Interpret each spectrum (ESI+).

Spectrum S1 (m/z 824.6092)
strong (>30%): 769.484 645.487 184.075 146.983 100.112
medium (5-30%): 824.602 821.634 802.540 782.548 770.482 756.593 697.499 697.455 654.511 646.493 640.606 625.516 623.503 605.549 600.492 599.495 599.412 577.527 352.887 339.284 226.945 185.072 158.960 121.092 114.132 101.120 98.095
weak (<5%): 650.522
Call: By mass alone: 100.112 C6H14N+, 98.095 C6H12N+. It comes off at 622 s.

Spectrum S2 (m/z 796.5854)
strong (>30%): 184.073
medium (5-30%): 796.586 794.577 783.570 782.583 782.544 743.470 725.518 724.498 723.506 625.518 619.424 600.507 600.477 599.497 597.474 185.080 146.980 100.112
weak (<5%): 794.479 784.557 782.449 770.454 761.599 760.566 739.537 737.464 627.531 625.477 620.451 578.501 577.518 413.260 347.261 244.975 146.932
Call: Main product ions: 625.477 C33H70O8P+, 600.507 C35H71NO4P+, 600.477 C34H67NO5P+, 577.518 C37H69O4+, 185.080 C9H13O4+, 100.112 C6H14N+. Tentative composition C45H83NO8P+. It comes off at 628 s.

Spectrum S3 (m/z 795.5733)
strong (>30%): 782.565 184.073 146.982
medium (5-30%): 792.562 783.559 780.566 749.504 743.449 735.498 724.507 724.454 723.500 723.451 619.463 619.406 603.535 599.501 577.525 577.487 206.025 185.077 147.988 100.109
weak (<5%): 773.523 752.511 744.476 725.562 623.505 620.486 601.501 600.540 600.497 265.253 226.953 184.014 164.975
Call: Tentative composition C45H81NO8P+. It comes off at 631 s.

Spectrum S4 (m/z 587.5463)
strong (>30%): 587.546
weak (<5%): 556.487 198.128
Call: Likely inorganic or metal-containing ion. This scan alone may not settle the call. (p = 0.78). It comes off at 636 s.

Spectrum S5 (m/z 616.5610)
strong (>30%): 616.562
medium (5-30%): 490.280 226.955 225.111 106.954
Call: Tentative composition C40H74NO3+. This scan alone may not settle the call. It comes off at 637 s.

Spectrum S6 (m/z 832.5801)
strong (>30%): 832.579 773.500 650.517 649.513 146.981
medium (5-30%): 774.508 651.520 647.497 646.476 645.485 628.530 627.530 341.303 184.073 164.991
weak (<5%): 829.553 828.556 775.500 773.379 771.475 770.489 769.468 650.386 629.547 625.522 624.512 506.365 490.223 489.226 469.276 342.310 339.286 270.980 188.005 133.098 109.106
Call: Assigned ions: 774.508 C42H74NNaO8P+, 146.981 C2H5NaO4P+. Tentative composition C46H84NNaO8P+. Class: Glycerophospholipids. (p = 0.61). It comes off at 642 s.

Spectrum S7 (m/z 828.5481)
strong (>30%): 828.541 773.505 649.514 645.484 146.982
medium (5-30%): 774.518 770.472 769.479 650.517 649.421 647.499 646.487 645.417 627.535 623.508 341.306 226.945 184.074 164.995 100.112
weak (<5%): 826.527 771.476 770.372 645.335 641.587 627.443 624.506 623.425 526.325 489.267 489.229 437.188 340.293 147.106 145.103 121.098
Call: Fragments: 770.472 C42H70NNaO8P+, 769.479 C43H71NaO8P+, 341.306 C21H41O3+, 146.982 C2H5NaO4P+. Tentative composition C46H80NNaO8P+. (p = 0.53). It comes off at 642 s.

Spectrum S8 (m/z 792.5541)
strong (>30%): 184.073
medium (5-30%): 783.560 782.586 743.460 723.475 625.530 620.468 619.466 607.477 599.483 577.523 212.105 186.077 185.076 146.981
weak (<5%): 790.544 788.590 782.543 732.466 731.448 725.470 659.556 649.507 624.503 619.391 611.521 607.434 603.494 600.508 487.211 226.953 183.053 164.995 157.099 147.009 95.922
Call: Peaks explained: 619.466 C34H68O7P+, 212.105 C7H19NO4P+. C45H79NO8P+; most likely C45H78NO8P as [M+H]+. No structure assigned. Class: Glycerophospholipids. (p = 0.74). It comes off at 654 s.

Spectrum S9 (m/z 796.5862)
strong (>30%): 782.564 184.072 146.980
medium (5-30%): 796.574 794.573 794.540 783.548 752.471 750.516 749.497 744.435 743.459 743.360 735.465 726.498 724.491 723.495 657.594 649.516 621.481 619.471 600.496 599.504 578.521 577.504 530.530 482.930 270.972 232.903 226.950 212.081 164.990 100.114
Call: Tentative composition C45H83NO8P+. It comes off at 669 s.

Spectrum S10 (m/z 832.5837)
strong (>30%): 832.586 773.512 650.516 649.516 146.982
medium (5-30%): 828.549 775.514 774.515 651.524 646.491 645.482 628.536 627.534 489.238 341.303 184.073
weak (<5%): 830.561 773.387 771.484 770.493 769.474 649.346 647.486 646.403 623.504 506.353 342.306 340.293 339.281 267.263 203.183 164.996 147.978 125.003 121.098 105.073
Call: Peaks explained: 773.512 C43H75NaO8P+, 489.238 C25H39NaO6P+, 146.982 C2H5NaO4P+. Tentative composition C46H84NNaO8P+. Class: Glycerophospholipids. (p = 0.77). It comes off at 673 s.

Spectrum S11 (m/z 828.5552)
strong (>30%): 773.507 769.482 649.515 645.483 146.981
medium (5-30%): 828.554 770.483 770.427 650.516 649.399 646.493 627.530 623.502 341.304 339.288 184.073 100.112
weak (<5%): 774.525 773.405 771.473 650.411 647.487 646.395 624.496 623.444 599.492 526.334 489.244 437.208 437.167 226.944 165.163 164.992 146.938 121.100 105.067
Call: Assigned ions: 769.482 C43H71NaO8P+, 146.981 C2H5NaO4P+. Tentative composition C46H80NNaO8P+. (p = 0.53). It comes off at 673 s.

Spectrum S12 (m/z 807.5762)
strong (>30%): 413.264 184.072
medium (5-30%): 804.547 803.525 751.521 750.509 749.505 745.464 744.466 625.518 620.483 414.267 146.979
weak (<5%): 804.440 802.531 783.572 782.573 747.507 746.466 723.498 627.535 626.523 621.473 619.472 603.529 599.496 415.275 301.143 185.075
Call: Tentative composition C46H81NO8P+. What was isolated is the M+1 isotope of that ion. (p = 0.50). It comes off at 678 s.

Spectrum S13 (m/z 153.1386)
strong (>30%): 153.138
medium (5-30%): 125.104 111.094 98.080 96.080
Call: Tentative composition C9H17N2+. This scan alone may not settle the call. It comes off at 681 s.

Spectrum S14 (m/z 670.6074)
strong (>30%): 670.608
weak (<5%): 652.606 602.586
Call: A weak lead: Cer 42:2;O2, C42H81NO3, [M+Na]+. Another ion of the same compound would help confirm this. (p = 0.57). It comes off at 688 s.

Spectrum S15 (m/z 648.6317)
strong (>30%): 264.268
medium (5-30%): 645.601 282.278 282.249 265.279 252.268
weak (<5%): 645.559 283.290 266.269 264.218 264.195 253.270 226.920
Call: Tentative composition C42H82NO3+. Class: Sphingolipids. (p = 0.72). It comes off at 692 s.

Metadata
Source given for the study: animalia
Instrument: maXis
Preparation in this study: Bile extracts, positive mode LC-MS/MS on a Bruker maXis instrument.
Material: bile
Method: positive mode LC-MS/MS, maXis
Data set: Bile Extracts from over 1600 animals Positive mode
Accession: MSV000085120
